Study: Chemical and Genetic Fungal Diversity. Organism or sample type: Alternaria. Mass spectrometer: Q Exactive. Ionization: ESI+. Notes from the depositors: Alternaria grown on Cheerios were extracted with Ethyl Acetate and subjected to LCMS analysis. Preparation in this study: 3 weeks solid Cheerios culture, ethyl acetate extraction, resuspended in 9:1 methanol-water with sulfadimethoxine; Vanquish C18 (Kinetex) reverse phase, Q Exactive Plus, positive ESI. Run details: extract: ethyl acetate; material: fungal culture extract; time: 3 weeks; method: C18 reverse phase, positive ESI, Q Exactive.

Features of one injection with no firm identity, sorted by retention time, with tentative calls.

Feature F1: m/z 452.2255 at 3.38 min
84.0808(5264)(C5H10N+) 110.0965(417)(C7H12N+) 123.1169(1774)(C9H15+) 166.1591(3145)(C11H20N+)
298.2013(10000)(C16H28NO4+) 299.2046(1173) 452.2256(3176)(C21H35NNaO8+ (precursor))
ID: [M+Na]+ of C21H35NO8; best candidate, uncertain: COC(=O)CCC(=O)OCCN1C(C)(C)CC(OC(=O)CCC(=O)OC)CC1(C)C.
Chance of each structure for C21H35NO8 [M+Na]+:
- 0.52 COC(=O)CCC(=O)OCCN1C(C)(C)CC(OC(=O)CCC(=O)OC)CC1(C)C
- 0.48 not listed

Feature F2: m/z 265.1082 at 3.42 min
131.0857(1778)(C10H11+) 139.0391(838)(C7H7O3+) 143.0856(843)(C11H11+) 159.0807(1500)(C11H11O+)
161.0949(1015) 163.1119(1190)(C11H15O+) 168.0781(1072)(C9H12O3+•) 173.0963(941)(C12H13O+ (C2H4O4 lost))
177.0911(1008)(C11H13O2+ (C3H4O3 lost)) 187.0757(2585)(C12H11O2+ (C2H6O3 lost)) 191.1068(5387)(C12H15O2+ (C2H2O3 lost)) 201.0914(1007)(C13H13O2+ (CH2O2 + H2O lost))
203.1068(1034)(C13H15O2+ (CH2O3 lost)) 205.0861(2713)(C12H13O3+ (C2H4O2 lost)) 219.1017(10000)(C13H15O3+ (CH2O2 lost)) 220.1049(872)
221.0810(871)(C12H13O4+ (C2H4O lost)) 247.0971(3351)(C14H15O4+ (H2O lost))
ID: C14H17O5+; most likely C14H16O5 as [M+H]+. No structure assigned.

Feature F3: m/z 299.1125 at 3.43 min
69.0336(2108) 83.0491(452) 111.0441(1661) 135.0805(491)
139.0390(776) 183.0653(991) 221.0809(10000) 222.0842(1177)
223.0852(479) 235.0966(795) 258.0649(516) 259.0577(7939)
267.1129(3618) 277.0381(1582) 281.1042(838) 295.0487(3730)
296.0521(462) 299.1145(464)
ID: Tentative composition C14H19O7+. Some main peaks are unassigned, so the spectrum may be mixed.

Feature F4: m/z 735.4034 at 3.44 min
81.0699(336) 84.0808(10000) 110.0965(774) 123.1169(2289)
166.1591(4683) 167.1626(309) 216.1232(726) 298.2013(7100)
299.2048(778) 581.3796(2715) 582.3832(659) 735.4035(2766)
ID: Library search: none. No formula scored well. By mass alone: 166.1591 C11H20N+, 123.1169 C9H15+, 110.0965 C7H12N+, 84.0808 C5H10N+. Often a marker: 84.0808 (lysine or pipecolate immonium); isomers are possible.

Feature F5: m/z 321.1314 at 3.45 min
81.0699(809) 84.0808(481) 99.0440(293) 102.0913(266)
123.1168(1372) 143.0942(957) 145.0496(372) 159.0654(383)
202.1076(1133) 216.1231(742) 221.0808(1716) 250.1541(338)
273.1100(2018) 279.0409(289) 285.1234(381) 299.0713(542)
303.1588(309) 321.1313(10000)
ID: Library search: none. No formula scored well. By mass alone: 159.0654 C7H11O4+, 145.0496 C6H9O4+, 123.1168 C9H15+, 102.0913 C5H12NO+, 99.0440 C5H7O2+, 84.0808 C5H10N+, 81.0699 C6H9+. Often a marker: 84.0808 (lysine or pipecolate immonium); isomers are possible.

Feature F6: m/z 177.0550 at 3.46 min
58.0654(648) 91.0542(724)(C7H7+ (C3H2O3 lost)) 93.0700(1887)(C7H9+ (C3O3 lost)) 107.0855(896)
117.0699(709) 119.0492(1497)(C8H7O+ (C2H2O2 lost)) 121.0648(1843)(C8H9O+ (C2O2 lost)) 130.0652(4092)
131.0691(732) 131.0855(839) 135.1168(678) 149.0598(3977)(C9H9O2+ (CO lost))
149.0961(1770) 150.0909(748) 159.0441(1620)(C10H7O2+ (H2O lost)) 159.1168(549)
160.0757(1029) 177.0547(10000)(C10H9O3+ (precursor))
ID: Tentative composition C10H9O3+.

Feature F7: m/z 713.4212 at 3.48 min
81.0699(975)(C6H9+) 84.0808(2883)(C5H10N+) 99.0440(323) 102.0914(694)(C5H12NO+)
115.0390(801)(C5H7O3+) 123.1169(3286)(C9H15+) 159.0652(2040)(C7H11O4+) 166.1591(884)(C11H20N+)
202.1075(717)(C9H16NO4+) 216.1231(10000)(C10H18NO4+) 217.1264(631) 242.1387(585)(C12H20NO4+)
285.1809(847)(C14H25N2O4+) 298.2013(3066)(C16H28NO4+) 299.2048(361) 499.3017(939)(C25H43N2O8+)
713.4211(2178)(C36H61N2O12+ (precursor))
ID: Tentative composition C36H61N2O12+.

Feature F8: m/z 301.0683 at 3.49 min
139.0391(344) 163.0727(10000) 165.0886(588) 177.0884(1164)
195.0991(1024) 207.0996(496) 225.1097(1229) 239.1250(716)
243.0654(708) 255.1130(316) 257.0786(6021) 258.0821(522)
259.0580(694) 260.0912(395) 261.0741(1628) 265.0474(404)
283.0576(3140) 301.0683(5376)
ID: C14H14NaO6+; most likely C14H14O6 as [M+Na]+. No structure assigned.

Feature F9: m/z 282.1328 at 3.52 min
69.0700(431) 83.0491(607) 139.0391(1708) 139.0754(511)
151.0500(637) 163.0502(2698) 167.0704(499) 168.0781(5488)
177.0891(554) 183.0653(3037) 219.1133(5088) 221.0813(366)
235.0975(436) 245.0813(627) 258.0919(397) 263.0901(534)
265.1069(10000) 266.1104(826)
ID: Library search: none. No formula scored well. Mass differences fit NH3 to 265.1069. By mass alone: 139.0391 C7H7O3+, 83.0491 C5H7O+.

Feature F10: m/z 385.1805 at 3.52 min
95.0855(347) 136.0620(10000)(C5H6N5+) 217.0811(814) 221.0812(673)
261.1074(1350)(C10H17N2O6+) 263.1230(2827) 293.1335(7104)(C10H18N6NaO3+ (C3H8O3 lost)) 294.1364(492)
323.1440(3271)(C11H20N6NaO4+ (C2H6O2 lost)) 327.0469(367) 337.1595(1466)(C12H22N6NaO4+ (CH4O2 lost)) 345.0581(3074)
355.1703(1475)(C12H24N6NaO5+ (CH2O lost)) 385.1818(1300)(C13H26N6NaO6+ (precursor))
ID: C13H26N6NaO6+; most likely C13H26N6O6 as [M+Na]+. No structure assigned.
Chance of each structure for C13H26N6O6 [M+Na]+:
- 0.53 COCN(CO)c1nc(N(CO)COC)nc(N(COC)COC)n1
- 0.10 COCN(COC)c1nc(N(CO)CO)nc(N(COC)COC)n1
- 0.37 not listed

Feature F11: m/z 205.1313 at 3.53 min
113.9635(218) 117.0699(296)(C9H9+ (CH9N2NaO lost)) 123.0441(173) 131.0857(1060)(C10H11+ (H7N2NaO lost))
145.0656(229) 145.0843(527) 145.1012(863) 146.0602(244)
149.0961(174) 159.0803(426) 160.0567(269) 163.0755(320)
177.0908(605) 178.1203(5752)(C9H17NNaO+ (HCN lost)) 179.1240(268) 187.0753(820)
188.0343(723) 205.1315(10000)(C10H18N2NaO+ (precursor))
ID: Tentative composition C10H18N2NaO+.

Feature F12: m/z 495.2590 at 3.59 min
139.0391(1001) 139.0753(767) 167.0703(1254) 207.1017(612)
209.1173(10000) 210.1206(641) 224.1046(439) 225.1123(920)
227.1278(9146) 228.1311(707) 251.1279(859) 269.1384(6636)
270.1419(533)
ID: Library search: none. Tentative formulas, best first: C26H39O9+ 0.80. Under C26H39O9+: assigned ions: 269.1384 C14H21O5+, 251.1279 C14H19O4+, 227.1278 C12H19O4+, 225.1123 C12H17O4+, 209.1173 C12H17O3+, 207.1017 C12H15O3+, 167.0703 C9H11O3+, 139.0753 C8H11O2+, 139.0391 C7H7O3+.

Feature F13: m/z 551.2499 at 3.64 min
139.0391(1802)(C7H7O3+) 141.0546(431)(C7H9O3+) 165.0913(441)(C10H13O2+) 181.0859(646)(C10H13O3+)
203.1067(1311)(C13H15O2+) 205.0860(590)(C12H13O3+) 207.1016(926)(C12H15O3+) 209.1172(1454)(C12H17O3+)
221.1172(1248)(C13H17O3+) 224.1045(555) 225.1120(1365)(C12H17O4+) 233.1172(388)
247.0968(620)(C14H15O4+) 251.1281(1570)(C14H19O4+) 265.1070(3232)(C14H17O5+) 269.1385(10000)(C14H21O5+)
270.1418(974) 283.1181(2137)(C14H19O6+)
ID: Tentative composition C28H39O11+.

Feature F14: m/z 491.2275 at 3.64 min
113.0597(839)(C6H9O2+) 147.0805(665)(C10H11O+) 177.0909(695)(C11H13O2+) 205.0856(870)(C12H13O3+)
207.1015(1082)(C12H15O3+) 209.1171(1405)(C12H17O3+) 219.0652(1650)(C12H11O4+) 223.0962(2795)(C12H15O4+)
224.1032(765) 225.1114(1158)(C12H17O4+) 251.1274(1384)(C14H19O4+) 269.1383(10000)(C14H21O5+)
270.1415(891) 419.2201(881) 437.2313(2296) 455.2420(4624)
456.2457(742) 473.2534(2380)
ID: Tentative composition C26H35O9+.

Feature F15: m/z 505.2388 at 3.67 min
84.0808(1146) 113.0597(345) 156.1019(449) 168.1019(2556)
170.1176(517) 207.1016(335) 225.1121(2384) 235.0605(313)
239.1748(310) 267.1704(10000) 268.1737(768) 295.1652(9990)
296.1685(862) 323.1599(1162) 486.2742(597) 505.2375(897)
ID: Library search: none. Tentative formulas, best first: C22H37N2O11+ 0.86. Top candidate: [M+H]+ of C22H36N2O11. Under C22H37N2O11+: fragments: 323.1599 C16H23N2O5+, 295.1652 C15H23N2O4+, 267.1704 C14H23N2O3+, 225.1121 C12H17O4+, 170.1176 C9H16NO2+, 168.1019 C9H14NO2+, 156.1019 C8H14NO2+, 84.0808 C5H10N+.

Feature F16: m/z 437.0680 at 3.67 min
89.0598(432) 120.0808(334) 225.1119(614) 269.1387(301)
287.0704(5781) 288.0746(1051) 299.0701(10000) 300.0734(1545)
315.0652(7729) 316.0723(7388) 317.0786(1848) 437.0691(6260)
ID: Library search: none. Tentative formulas, best first: C15H21N2O9S2+ 0.30.

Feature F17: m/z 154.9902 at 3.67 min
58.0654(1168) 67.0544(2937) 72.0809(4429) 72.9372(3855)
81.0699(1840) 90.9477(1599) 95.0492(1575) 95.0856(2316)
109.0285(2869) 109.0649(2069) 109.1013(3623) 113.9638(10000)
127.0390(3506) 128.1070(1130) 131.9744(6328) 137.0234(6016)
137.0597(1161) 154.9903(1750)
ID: Likely iron adduct ion: FeC4H7N2O+.

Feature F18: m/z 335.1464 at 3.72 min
72.0808(1268) 81.0701(631)(C6H9+) 123.1168(632)(C9H15+) 161.0961(714)(C11H13O+)
163.0727(1732)(C8H12NaO2+) 164.0776(787) 179.0682(703)(C8H12NaO3+) 197.0808(1083)(C10H13O4+)
257.0808(1126) 257.1148(914)(C14H18NaO3+ (C2H6O3 lost)) 270.0424(668) 273.1465(1203)(C15H22NaO3+ (CH2O3 lost))
288.0526(908) 293.0581(807) 317.0553(592) 317.1360(10000)(C16H22NaO5+ (H2O lost))
318.1407(985) 335.1469(5229)(C16H24NaO6+ (precursor))
ID: C16H24NaO6+; most likely C16H24O6 as [M+Na]+. No structure assigned. This scan alone may not settle the call.

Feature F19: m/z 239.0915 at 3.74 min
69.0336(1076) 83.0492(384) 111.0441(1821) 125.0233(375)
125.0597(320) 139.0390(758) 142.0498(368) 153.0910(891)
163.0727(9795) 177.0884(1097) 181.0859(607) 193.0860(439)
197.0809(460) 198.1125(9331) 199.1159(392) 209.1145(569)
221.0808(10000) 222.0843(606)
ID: C12H15O5+; most likely C12H14O5 as [M+H]+. No structure assigned. Some main peaks are unassigned, so the spectrum may be mixed.

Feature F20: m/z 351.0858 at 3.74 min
69.0336(467)(C4H5O+) 111.0441(808)(C6H7O2+) 203.1071(597) 221.0809(3889)
222.0843(396) 287.0702(960)(C19H11O3+ (CH2O2 + H2O lost)) 304.0727(1351)(C19H12O4+•) 305.0805(1094)(C19H13O4+ (CH2O2 lost))
315.0651(1572)(C20H11O4+ (2 H2O lost)) 316.0713(440) 333.0757(10000)(C20H13O5+ (H2O lost)) 334.0788(1411)
351.0870(5112)(C20H15O6+ (precursor))
ID: C20H15O6+; most likely C20H14O6 as [M+H]+. No structure assigned.
Chance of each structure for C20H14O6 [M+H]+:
- 0.23 4,7,8,9,10-pentahydroxy-8,9-dihydro-7H-perylen-3-one, O=C1C=Cc2c3ccc(O)c4c3c(c3ccc(O)c1c23)C(O)C(O)C4O
- 0.20 Stemphyltoxin II, O=C1CCC2(O)c3c(ccc(O)c31)-c1ccc(O)c3c1C2C1OC1C3=O
- 0.16 Alteichin, O=C1CC(O)C2c3c(ccc(O)c31)-c1ccc(O)c3c1C2(O)C=CC3=O
- 0.41 not listed

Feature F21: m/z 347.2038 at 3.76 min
163.0727(10000)(C6H7N6+) 177.0884(1401)(C7H9N6+) 207.0990(845) 209.1146(944)
239.1252(4246)
ID: [M+H]+ of C13H26N6O5; best candidate, uncertain: COCNc1nc(N(COC)COC)nc(N(COC)COC)n1.
Chance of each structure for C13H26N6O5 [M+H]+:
- 0.69 COCNc1nc(N(COC)COC)nc(N(COC)COC)n1
- 0.31 not listed

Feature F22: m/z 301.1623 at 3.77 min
81.0700(404)(C6H9+) 133.1013(462) 139.0392(729)(C7H7O3+) 151.0728(497)
159.1169(425) 161.0962(493) 163.0728(10000)(C6H7N6+) 165.0888(461)(C6H9N6+)
171.0554(1927) 177.0886(1986) 189.0661(1050) 195.0991(1593)(C7H11N6O+)
201.1276(523) 207.0993(1031)(C8H11N6O+ (C3H10O3 lost)) 225.1098(932)(C8H13N6O2+ (C3H8O2 lost)) 239.1253(768)(C9H15N6O2+ (C2H6O2 lost))
261.0755(685) 283.1040(417)
ID: C11H21N6O4+; most likely C11H20N6O4 as [M+H]+. No structure assigned.
Chance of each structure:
- 0.18 COCNc1nc(N(CO)COC)nc(N(CO)COC)n1 as [M+H-H2O]+
- 0.07 COCNc1nc(NC(C)=O)nc(N(COC)COC)n1 as [M+H]+
- 0.06 COCN(CO)c1nc(NCO)nc(N(COC)COC)n1 as [M+H-H2O]+
- 0.04 COCNc1nc(N(C)COC)nc(N(C=O)COC)n1 as [M+H]+
- 0.65 not listed

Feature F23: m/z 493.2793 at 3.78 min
67.0544(2002)(C5H7+) 85.0648(8281)(C5H9O+) 95.0492(2198)(C6H7O+) 113.0598(7422)(C6H9O2+)
137.0598(1464)(C8H9O2+) 261.1273(2253)(C19H17O+) 279.1380(5991) 297.1486(3306)
309.1849(3547) 327.1964(1909)(C21H27O3+) 403.2266(1865)(C27H31O3+ (H10O5 lost)) 417.2274(2849)(C24H33O6+ (C3H8O2 lost))
421.2371(2632)(C27H33O4+ (H8O4 lost)) 439.2479(3149)(C27H35O5+ (3 H2O lost)) 457.2584(2737)(C27H37O6+ (2 H2O lost)) 475.2690(10000)(C27H39O7+ (H2O lost))
476.2725(1581) 493.2801(5581)(C27H41O8+ (precursor))
ID: C27H41O8+; most likely C27H40O8 as [M+H]+. No structure assigned. Class: Steroids and steroid derivatives.

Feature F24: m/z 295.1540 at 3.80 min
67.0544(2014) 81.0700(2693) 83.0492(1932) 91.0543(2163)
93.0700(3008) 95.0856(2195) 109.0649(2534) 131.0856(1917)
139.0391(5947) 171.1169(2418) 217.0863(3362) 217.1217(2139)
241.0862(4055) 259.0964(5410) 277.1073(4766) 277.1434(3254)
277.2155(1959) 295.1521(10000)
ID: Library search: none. No formula scored well. Mass differences fit H2O to 277.1434. By mass alone: 171.1169 C13H15+, 139.0391 C7H7O3+, 131.0856 C10H11+, 109.0649 C7H9O+, 95.0856 C7H11+, 93.0700 C7H9+, 91.0543 C7H7+, 83.0492 C5H7O+, 81.0700 C6H9+, 67.0544 C5H7+. Often a marker: 91.0543 (benzyl or tropylium); isomers are possible.

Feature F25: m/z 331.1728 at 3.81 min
163.0728(10000)(C6H7N6+) 164.0773(305) 177.0885(4971)(C7H9N6+) 207.0991(3176)
225.1096(1033)(C8H13N6O2+) 239.1252(528)(C9H15N6O2+ (C3H8O3 lost)) 269.1384(359) 289.1051(681)
291.1205(309)
ID: Tentative composition C12H23N6O5+.
Chance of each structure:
- 0.08 COCN(COC)c1nc(NC=O)nc(N(COC)COC)n1 as [M+H]+
- 0.06 COCN(CO)c1nc(N(CO)COC)nc(N(CO)COC)n1 as [M+H-H2O]+
- 0.03 COCN(CO)c1nc(N(CO)CO)nc(N(COC)COC)n1 as [M+H-H2O]+
- 0.83 not listed
